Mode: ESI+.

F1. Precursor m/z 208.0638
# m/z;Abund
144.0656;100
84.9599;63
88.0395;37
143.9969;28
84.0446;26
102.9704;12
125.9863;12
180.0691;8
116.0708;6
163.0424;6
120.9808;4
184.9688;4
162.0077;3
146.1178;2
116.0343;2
Tentative composition C7H14NO4S+. It comes off at 0.4 min.
Peaks: m/z 84.0446 C4H6NO+ (loss of C3H8O3S); m/z 88.0395 C3H6NO2+ (loss of C4H8O2S); m/z 116.0708 C5H10NO2+ (loss of C2H4O2S); m/z 125.9863 CH4NO4S+ (loss of C6H10); m/z 144.0656 C6H10NO3+ (loss of CH4OS); m/z 163.0424 C6H11O3S+ (loss of CH3NO); m/z 180.0691 C6H14NO3S+ (loss of CO)

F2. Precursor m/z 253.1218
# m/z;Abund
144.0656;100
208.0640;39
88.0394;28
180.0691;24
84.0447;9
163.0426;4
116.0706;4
Tentative composition C9H21N2O4S+. It comes off at 0.4 min.
Peaks: m/z 84.0447 C4H6NO+ (loss of C5H15NO3S); m/z 88.0394 C3H6NO2+ (loss of C6H15NO2S); m/z 144.0656 C6H10NO3+ (loss of C3H11NOS); m/z 163.0426 C6H11O3S+ (loss of C3H10N2O); m/z 180.0691 C6H14NO3S+ (loss of C3H7NO); m/z 208.0640 C7H14NO4S+ (loss of C2H7N)

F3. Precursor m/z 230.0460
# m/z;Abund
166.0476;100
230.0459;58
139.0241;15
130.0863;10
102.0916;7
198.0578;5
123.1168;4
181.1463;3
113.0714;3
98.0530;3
Likely formula C7H13NO4S ([M+Na]+, ion C7H13NNaO4S+). It comes off at 0.5 min.
Peaks: m/z 102.0916 C5H12NO+ (loss of C2HNaO3S); m/z 130.0863 C6H12NO2+ (loss of CHNaO2S); m/z 166.0476 C6H9NNaO3+ (loss of CH4OS); m/z 230.0459 precursor

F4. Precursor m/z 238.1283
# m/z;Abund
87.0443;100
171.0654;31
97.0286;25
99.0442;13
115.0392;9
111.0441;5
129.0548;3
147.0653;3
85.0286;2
Tentative composition C9H20NO6+. It comes off at 0.5 min.
Peaks: m/z 87.0443 C4H7O2+ (loss of C5H13NO4); m/z 97.0286 C5H5O2+ (loss of C4H15NO4); m/z 99.0442 C5H7O2+ (loss of C4H13NO4); m/z 111.0441 C6H7O2+ (loss of C3H13NO4); m/z 115.0392 C5H7O3+ (loss of C4H13NO3); m/z 171.0654 C8H11O4+ (loss of CH9NO2)

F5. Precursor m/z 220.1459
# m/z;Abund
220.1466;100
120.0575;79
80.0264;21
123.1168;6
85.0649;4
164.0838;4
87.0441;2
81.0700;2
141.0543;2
Likely formula C11H22ClNO ([M+H]+, ion C11H23ClNO+). It comes off at 0.5 min.
Possible structures for C11H22ClNO [M+H]+ (probability): 18% CC1(C)CC(O)CC(C)(C)N1CCCl (in silico); 82% other
Peaks: m/z 80.0264 C2H7ClN+ (loss of C9H16O); m/z 85.0649 C5H9O+ (loss of C6H14ClN); m/z 120.0575 C5H11ClN+ (loss of C6H12O); m/z 123.1168 C9H15+ (loss of C2H8ClNO); m/z 164.0838 C7H15ClNO+ (loss of C4H8); m/z 220.1466 precursor

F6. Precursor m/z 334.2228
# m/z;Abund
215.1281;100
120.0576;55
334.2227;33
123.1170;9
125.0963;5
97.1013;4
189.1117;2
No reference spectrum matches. Candidate ion formulas, none certain: C16H32NO6+ 0.90. Under C16H32NO6+: peaks explained: 215.1281 C11H19O4+, 125.0963 C8H13O+, 123.1170 C9H15+, 97.1013 C7H13+. It comes off at 2.5 min.

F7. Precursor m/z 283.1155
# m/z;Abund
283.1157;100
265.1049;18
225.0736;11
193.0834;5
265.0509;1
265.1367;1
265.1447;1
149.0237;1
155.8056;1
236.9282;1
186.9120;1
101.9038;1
Likely formula C12H20O6 ([M+Na]+, ion C12H20NaO6+). It comes off at 2.6 min.
Peaks: m/z 149.0237 C8H5O3+ (loss of C4H15NaO3); m/z 193.0834 C9H14NaO3+ (loss of C3H6O3); m/z 225.0736 C9H14NaO5+ (loss of C3H6O); m/z 265.1049 C12H18NaO5+ (loss of H2O); m/z 283.1157 precursor

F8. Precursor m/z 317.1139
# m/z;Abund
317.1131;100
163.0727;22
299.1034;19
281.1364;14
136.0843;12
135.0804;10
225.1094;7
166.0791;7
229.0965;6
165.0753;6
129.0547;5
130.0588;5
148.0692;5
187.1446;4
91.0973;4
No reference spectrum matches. Formula: undetermined. Precursor loses H2O to 299.1034, HCl to 281.1364. Fragments with one fitting formula: 135.0804 C9H11O+, 129.0547 C6H9O3+. It comes off at 2.8 min.

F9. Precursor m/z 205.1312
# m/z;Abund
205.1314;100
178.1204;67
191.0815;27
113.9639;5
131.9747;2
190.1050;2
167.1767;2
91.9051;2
Likely formula C10H18N2O ([M+Na]+, ion C10H18N2NaO+). Another ion of the same compound would help confirm this. It comes off at 3.0 min.
Peaks: m/z 178.1204 C9H17NNaO+ (loss of HCN); m/z 205.1314 precursor

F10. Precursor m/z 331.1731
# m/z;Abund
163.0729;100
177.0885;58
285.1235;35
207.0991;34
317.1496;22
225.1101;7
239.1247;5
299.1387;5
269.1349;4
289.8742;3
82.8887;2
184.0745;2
Tentative composition C12H23N6O5+. It comes off at 3.1 min.
Possible structures (probability): 8% COCN(COC)c1nc(NC=O)nc(N(COC)COC)n1 as [M+H]+; 6% COCN(CO)c1nc(N(CO)COC)nc(N(CO)COC)n1 as [M+H-H2O]+; 3% COCN(CO)c1nc(N(CO)CO)nc(N(COC)COC)n1 as [M+H-H2O]+; 83% other
Peaks: m/z 163.0729 C6H7N6+ (loss of C6H16O5); m/z 177.0885 C7H9N6+ (loss of C5H14O5); m/z 225.1101 C8H13N6O2+ (loss of C4H10O3); m/z 239.1247 C9H15N6O2+ (loss of C3H8O3)

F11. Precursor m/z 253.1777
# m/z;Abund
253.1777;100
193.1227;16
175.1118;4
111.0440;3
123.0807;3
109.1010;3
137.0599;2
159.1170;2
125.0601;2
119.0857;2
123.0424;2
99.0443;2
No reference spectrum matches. Formula: undetermined. Fragments with one fitting formula: 109.1010 C8H13+. It comes off at 3.3 min.

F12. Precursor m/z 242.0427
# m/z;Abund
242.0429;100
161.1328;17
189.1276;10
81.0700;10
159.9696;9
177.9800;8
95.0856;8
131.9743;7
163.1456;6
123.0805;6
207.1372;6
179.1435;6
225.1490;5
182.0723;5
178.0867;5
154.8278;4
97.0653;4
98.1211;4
Tentative composition C11H9NNaO4+. Another ion of the same compound would help confirm this. It comes off at 3.3 min.

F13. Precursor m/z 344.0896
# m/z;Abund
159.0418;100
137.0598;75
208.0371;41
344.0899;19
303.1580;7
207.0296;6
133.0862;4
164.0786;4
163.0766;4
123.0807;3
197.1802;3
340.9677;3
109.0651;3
Tentative composition C19H15NNaO4+. It comes off at 3.3 min.
Possible structures for C19H15NO4 [M+Na]+ (probability): 44% C#CCN1C(=O)C(O)(CC(=O)C=Cc2ccco2)c2ccccc21; 56% other
Peaks: m/z 137.0598 C8H9O2+; m/z 159.0418 C8H8NaO2+ (loss of C11H7NO2); m/z 208.0371 C11H7NNaO2+ (loss of C8H8O2); m/z 344.0899 precursor

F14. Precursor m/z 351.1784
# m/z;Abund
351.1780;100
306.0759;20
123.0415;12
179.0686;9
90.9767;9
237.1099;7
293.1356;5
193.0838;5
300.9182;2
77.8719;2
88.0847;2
Likely formula C17H28O6 ([M+Na]+, ion C17H28NaO6+). It comes off at 3.3 min.
Peaks: m/z 123.0415 C5H8NaO2+; m/z 179.0686 C8H12NaO3+ (loss of C9H16O3); m/z 193.0838 C9H14NaO3+ (loss of C8H14O3); m/z 237.1099 C11H18NaO4+ (loss of C6H10O2); m/z 293.1356 C14H22NaO5+ (loss of C3H6O); m/z 351.1780 precursor

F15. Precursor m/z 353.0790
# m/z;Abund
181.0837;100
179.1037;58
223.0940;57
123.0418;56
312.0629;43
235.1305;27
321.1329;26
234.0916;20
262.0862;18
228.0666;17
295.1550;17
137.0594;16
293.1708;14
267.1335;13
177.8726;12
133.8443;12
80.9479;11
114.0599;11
Tentative composition C18H18KO5+. Another ion of the same compound would help confirm this. It comes off at 3.4 min.

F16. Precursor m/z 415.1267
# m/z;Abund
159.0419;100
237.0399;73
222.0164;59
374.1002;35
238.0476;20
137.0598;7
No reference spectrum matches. Candidate ion formulas, none certain: C22H20N2NaO5+ 0.24. It comes off at 3.4 min.

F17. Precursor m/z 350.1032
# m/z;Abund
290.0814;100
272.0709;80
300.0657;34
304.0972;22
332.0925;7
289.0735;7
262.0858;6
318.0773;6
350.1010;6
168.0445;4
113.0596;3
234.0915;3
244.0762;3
Likely formula C20H15NO5 ([M+H]+, ion C20H16NO5+). It comes off at 3.5 min.
Peaks: m/z 168.0445 C11H6NO+ (loss of C9H10O4); m/z 262.0858 C17H12NO2+ (loss of C3H4O3); m/z 272.0709 C18H10NO2+ (loss of C2H6O3); m/z 290.0814 C18H12NO3+ (loss of C2H4O2); m/z 300.0657 C19H10NO3+ (loss of CH6O2); m/z 304.0972 C19H14NO3+ (loss of CH2O2); m/z 318.0773 C19H12NO4+ (loss of CH4O); m/z 332.0925 C20H14NO4+ (loss of H2O); m/z 350.1010 precursor

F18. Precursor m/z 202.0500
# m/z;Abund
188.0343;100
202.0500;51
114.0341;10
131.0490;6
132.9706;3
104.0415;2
Likely formula C11H7NO3 ([M+H]+, ion C11H8NO3+). It comes off at 3.6 min.
Possible structures for C11H7NO3 [M+H]+ (probability): 14% methyl 3-(3-cyano-4-hydroxyphenyl)prop-2-ynoate, COC(=O)C#Cc1ccc(O)c(C#N)c1; 6% methyl 3-(1,3-benzoxazol-5-yl)prop-2-ynoate, COC(=O)C#Cc1ccc2ocnc2c1; 5% methyl 3-(4-cyano-3-hydroxyphenyl)prop-2-ynoate, COC(=O)C#Cc1ccc(C#N)c(O)c1; 75% other
Peaks: m/z 131.0490 C9H7O+ (loss of C2HNO2); m/z 188.0343 C10H6NO3+ (loss of CH2); m/z 202.0500 precursor

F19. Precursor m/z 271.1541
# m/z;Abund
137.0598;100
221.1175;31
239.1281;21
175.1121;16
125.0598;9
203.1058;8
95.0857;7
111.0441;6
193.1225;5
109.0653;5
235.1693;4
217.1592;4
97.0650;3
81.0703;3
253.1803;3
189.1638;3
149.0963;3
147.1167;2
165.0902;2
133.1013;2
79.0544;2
Likely formula C14H22O5 ([M+H]+, ion C14H23O5+). It comes off at 3.7 min.
Peaks: m/z 95.0857 C7H11+ (loss of C7H12O5); m/z 109.0653 C7H9O+ (loss of C7H14O4); m/z 111.0441 C6H7O2+ (loss of C8H16O3); m/z 125.0598 C7H9O2+ (loss of C7H14O3); m/z 137.0598 C8H9O2+ (loss of C6H14O3); m/z 175.1121 C12H15O+ (loss of C2H8O4); m/z 193.1225 C12H17O2+ (loss of C2H6O3); m/z 221.1175 C13H17O3+ (loss of CH6O2); m/z 239.1281 C13H19O4+ (loss of CH4O)

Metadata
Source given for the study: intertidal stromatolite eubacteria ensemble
Instrument: Q Exactive
Preparation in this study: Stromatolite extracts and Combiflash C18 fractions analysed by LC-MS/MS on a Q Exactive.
Setting: intertidal pool
Study: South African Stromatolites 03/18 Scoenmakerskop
